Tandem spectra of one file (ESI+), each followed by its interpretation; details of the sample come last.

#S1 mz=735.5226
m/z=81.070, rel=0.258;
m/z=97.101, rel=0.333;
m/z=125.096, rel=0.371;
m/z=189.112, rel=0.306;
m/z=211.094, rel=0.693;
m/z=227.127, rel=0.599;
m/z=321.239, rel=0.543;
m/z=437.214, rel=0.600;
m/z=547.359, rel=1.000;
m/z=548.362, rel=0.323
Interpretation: Composition C37H76NaO12+; not identified further. Another ion of the same compound would help confirm this. (p = 0.93). tR 498 s.
Annotated peaks: 81.070 = C6H9+; 97.101 = C7H13+; 189.112 = C9H17O4+; 227.127 = C12H19O4+

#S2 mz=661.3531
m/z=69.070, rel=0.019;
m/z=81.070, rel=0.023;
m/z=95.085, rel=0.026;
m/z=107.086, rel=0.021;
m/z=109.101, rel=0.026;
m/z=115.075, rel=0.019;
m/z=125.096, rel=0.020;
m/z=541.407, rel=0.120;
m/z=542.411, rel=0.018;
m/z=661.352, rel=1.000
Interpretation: Low-mass fragments fit 115.075 C6H11O2+, 109.101 C8H13+, 107.086 C8H11+, 95.085 C7H11+, 81.070 C6H9+, 69.070 C5H9+. No confident formula. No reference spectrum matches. tR 492 s.

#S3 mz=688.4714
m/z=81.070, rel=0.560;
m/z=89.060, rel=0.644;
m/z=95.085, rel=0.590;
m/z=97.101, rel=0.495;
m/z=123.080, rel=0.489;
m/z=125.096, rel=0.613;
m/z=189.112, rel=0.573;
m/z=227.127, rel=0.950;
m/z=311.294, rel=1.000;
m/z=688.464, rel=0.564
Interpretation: Low-mass fragments fit 123.080 C8H11O+, 97.101 C7H13+, 95.085 C7H11+, 89.060 C4H9O2+, 81.070 C6H9+. No confident formula. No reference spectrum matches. tR 516 s.

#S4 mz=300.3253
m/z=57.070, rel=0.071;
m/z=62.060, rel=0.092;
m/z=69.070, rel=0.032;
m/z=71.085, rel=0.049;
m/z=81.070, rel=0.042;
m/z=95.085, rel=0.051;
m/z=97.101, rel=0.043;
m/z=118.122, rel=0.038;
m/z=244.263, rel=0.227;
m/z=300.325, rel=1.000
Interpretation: Tentative composition C19H42NO+. (p = 0.84). tR 365 s.
Annotated peaks: 57.070 = C4H9+; 62.060 = C2H8NO+; 69.070 = C5H9+; 71.085 = C5H11+; 81.070 = C6H9+; 95.085 = C7H11+; 97.101 = C7H13+; 118.122 = C6H16NO+ (loss of C13H26); 244.263 = C15H34NO+ (loss of C4H8); 300.325 = precursor

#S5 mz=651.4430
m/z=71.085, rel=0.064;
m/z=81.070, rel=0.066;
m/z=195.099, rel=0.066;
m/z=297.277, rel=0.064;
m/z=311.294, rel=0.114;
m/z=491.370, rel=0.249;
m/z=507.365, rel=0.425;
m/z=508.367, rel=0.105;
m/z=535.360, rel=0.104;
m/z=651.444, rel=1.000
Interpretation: Low-mass fragments fit 81.070 C6H9+, 71.085 C5H11+. No confident formula. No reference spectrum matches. tR 563 s.

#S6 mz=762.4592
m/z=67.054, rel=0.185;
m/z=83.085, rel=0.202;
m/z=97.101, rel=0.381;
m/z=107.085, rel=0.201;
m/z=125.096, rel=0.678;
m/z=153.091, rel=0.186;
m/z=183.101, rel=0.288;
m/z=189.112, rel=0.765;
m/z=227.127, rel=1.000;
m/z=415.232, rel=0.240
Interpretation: Low-mass fragments fit 153.091 C9H13O2+, 107.085 C8H11+, 97.101 C7H13+, 83.085 C6H11+, 67.054 C5H7+. No confident formula. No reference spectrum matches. tR 398 s.

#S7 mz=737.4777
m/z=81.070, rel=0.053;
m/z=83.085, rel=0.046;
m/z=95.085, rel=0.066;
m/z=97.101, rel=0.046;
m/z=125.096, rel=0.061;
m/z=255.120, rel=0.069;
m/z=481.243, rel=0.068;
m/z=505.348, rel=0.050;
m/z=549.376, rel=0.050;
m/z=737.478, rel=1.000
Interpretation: Low-mass fragments fit 97.101 C7H13+, 95.085 C7H11+, 83.085 C6H11+, 81.070 C6H9+. No confident formula. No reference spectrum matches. tR 531 s.

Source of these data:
Source given for the study: built environment
Acquired on: Q Exactive
Sample: material: cloth surface swab; method: C18 positive ESI Q Exactive Plus; setting: office building; surface location: floor_by_exit; extract: 50% ethanol
Data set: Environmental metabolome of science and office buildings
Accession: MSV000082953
